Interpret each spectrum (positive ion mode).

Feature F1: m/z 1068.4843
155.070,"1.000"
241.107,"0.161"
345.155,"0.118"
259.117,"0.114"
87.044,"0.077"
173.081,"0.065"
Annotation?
By mass alone: 173.081 C8H13O4+, 155.070 C8H11O3+, 87.044 C4H7O2+. Formula: undetermined. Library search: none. It comes off at 605 s.

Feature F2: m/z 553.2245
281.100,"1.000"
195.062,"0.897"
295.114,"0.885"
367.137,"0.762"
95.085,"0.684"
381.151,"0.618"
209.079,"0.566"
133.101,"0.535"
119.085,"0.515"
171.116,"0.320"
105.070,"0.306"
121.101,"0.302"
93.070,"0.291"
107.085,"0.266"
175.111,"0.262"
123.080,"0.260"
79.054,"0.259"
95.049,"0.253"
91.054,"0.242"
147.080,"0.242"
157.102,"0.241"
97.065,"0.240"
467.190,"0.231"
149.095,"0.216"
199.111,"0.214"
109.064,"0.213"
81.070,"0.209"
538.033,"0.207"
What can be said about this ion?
By mass alone: 171.116 C13H15+, 149.095 C10H13O+, 133.101 C10H13+, 123.080 C8H11O+, 121.101 C9H13+, 119.085 C9H11+, 109.064 C7H9O+, 107.085 C8H11+, 105.070 C8H9+, 97.065 C6H9O+, 95.085 C7H11+, 95.049 C6H7O+, 93.070 C7H9+, 91.054 C7H7+, 81.070 C6H9+, 79.054 C6H7+. Formula: undetermined. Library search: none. It comes off at 606 s.

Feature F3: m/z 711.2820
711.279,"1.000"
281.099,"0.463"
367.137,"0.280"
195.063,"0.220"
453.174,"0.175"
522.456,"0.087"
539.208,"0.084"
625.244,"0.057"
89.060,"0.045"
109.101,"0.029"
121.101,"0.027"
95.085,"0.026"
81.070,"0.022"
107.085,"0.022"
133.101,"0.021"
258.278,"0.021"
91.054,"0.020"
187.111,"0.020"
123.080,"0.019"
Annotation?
By mass alone: 121.101 C9H13+, 109.101 C8H13+, 95.085 C7H11+, 89.060 C4H9O2+. Formula: undetermined. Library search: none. It comes off at 614 s.

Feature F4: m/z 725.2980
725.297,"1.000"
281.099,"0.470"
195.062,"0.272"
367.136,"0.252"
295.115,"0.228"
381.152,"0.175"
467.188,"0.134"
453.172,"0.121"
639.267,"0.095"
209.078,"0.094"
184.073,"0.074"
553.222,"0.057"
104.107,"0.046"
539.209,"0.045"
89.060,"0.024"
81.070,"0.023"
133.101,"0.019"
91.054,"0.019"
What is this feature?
By mass alone: 104.107 C5H14NO+, 89.060 C4H9O2+. Formula: undetermined. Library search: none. It comes off at 622 s.

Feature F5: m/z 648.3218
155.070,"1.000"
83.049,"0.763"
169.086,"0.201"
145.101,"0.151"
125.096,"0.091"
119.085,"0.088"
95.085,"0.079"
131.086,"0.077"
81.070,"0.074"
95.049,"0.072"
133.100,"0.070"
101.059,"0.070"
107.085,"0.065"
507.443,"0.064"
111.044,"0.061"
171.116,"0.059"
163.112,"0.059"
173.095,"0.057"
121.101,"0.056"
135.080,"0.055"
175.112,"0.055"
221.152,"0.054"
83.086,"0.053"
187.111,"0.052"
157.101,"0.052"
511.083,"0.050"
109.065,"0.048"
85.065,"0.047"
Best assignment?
By mass alone: 173.095 C12H13O+, 171.116 C13H15+, 169.086 C9H13O3+, 163.112 C11H15O+, 157.101 C12H13+, 155.070 C8H11O3+, 135.080 C9H11O+, 131.086 C10H11+, 125.096 C8H13O+, 121.101 C9H13+, 119.085 C9H11+, 111.044 C6H7O2+, 107.085 C8H11+, 101.059 C5H9O2+, 95.085 C7H11+, 95.049 C6H7O+, 83.086 C6H11+, 83.049 C5H7O+, 81.070 C6H9+. Formula: undetermined. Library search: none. It comes off at 623 s.

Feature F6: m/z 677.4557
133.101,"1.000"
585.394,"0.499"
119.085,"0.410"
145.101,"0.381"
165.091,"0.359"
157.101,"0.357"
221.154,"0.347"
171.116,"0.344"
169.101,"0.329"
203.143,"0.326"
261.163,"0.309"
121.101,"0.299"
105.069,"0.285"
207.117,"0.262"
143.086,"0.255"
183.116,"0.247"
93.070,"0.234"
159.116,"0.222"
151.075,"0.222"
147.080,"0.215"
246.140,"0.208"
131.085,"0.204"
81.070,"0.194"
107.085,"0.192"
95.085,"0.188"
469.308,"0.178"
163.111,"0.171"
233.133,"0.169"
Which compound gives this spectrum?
By mass alone: 171.116 C13H15+, 169.101 C13H13+, 165.091 C10H13O2+, 163.111 C11H15O+, 159.116 C12H15+, 157.101 C12H13+, 151.075 C9H11O2+, 133.101 C10H13+, 131.085 C10H11+, 121.101 C9H13+, 119.085 C9H11+, 107.085 C8H11+, 105.069 C8H9+, 95.085 C7H11+, 93.070 C7H9+, 81.070 C6H9+. Formula: undetermined. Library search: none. It comes off at 626 s.

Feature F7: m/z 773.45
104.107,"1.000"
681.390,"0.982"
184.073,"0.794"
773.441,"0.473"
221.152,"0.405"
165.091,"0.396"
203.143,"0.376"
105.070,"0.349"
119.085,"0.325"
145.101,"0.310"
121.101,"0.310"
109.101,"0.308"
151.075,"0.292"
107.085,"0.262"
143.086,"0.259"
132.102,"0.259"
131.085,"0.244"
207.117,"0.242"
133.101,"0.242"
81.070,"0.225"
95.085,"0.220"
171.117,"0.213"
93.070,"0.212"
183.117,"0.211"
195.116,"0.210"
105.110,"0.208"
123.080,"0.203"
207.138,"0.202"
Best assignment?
By mass alone: 171.117 C13H15+, 165.091 C10H13O2+, 151.075 C9H11O2+, 143.086 C11H11+, 133.101 C10H13+, 132.102 C6H14NO2+, 131.085 C10H11+, 123.080 C8H11O+, 121.101 C9H13+, 119.085 C9H11+, 109.101 C8H13+, 107.085 C8H11+, 105.070 C8H9+, 104.107 C5H14NO+, 95.085 C7H11+, 93.070 C7H9+, 81.070 C6H9+. Formula: undetermined. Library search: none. It comes off at 626 s.

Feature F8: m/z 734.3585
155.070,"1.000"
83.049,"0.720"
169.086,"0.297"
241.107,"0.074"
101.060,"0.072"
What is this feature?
By mass alone: 169.086 C9H13O3+, 155.070 C8H11O3+, 101.060 C5H9O2+, 83.049 C5H7O+. Formula: undetermined. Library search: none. It comes off at 627 s.

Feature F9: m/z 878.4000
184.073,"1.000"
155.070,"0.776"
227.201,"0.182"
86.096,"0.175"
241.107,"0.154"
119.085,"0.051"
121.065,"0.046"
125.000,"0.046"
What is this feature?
By mass alone: 155.070 C8H11O3+, 119.085 C9H11+, 86.096 C5H12N+. Formula: undetermined. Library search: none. It comes off at 628 s.

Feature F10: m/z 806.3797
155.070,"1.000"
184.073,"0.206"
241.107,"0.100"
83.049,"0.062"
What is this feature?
By mass alone: 155.070 C8H11O3+, 83.049 C5H7O+. Formula: undetermined. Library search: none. It comes off at 628 s.

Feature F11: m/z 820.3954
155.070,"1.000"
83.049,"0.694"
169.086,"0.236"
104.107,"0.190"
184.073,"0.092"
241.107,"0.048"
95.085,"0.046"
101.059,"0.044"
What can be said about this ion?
By mass alone: 169.086 C9H13O3+, 155.070 C8H11O3+, 104.107 C5H14NO+, 83.049 C5H7O+. Formula: undetermined. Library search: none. It comes off at 633 s.

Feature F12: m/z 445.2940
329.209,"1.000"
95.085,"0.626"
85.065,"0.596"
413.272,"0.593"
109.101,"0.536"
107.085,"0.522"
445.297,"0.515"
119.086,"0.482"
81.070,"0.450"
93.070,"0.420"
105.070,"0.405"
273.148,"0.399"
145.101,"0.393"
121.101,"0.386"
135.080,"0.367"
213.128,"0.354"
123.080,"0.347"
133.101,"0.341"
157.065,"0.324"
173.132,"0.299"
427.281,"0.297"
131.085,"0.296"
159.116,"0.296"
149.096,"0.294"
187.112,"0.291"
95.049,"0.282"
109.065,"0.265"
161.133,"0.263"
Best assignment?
By mass alone: 173.132 C13H17+, 161.133 C12H17+, 159.116 C12H15+, 149.096 C10H13O+, 135.080 C9H11O+, 133.101 C10H13+, 131.085 C10H11+, 123.080 C8H11O+, 121.101 C9H13+, 119.086 C9H11+, 109.101 C8H13+, 109.065 C7H9O+, 107.085 C8H11+, 105.070 C8H9+, 95.085 C7H11+, 95.049 C6H7O+, 93.070 C7H9+, 85.065 C5H9O+, 81.070 C6H9+. Formula: undetermined. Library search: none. It comes off at 641 s.

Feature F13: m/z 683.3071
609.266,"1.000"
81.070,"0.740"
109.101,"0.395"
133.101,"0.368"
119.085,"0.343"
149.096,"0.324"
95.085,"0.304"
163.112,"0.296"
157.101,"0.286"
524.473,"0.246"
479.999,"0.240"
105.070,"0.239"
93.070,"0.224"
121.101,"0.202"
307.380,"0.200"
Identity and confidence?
By mass alone: 163.112 C11H15O+, 157.101 C12H13+, 149.096 C10H13O+, 133.101 C10H13+, 121.101 C9H13+, 119.085 C9H11+, 109.101 C8H13+, 105.070 C8H9+, 95.085 C7H11+, 93.070 C7H9+, 81.070 C6H9+. Formula: undetermined. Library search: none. It comes off at 649 s.

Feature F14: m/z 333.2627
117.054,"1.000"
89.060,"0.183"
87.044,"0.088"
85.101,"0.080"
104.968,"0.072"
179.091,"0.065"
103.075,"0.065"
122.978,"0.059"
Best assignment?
By mass alone: 117.054 C5H9O3+, 103.075 C5H11O2+, 89.060 C4H9O2+, 87.044 C4H7O2+, 85.101 C6H13+. Formula: undetermined. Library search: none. It comes off at 661 s.

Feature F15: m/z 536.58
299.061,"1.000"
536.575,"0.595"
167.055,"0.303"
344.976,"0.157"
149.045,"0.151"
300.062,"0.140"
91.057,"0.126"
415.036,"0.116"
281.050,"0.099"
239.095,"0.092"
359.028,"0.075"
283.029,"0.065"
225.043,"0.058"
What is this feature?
Reads as siloxane background ion. It comes off at 729 s.
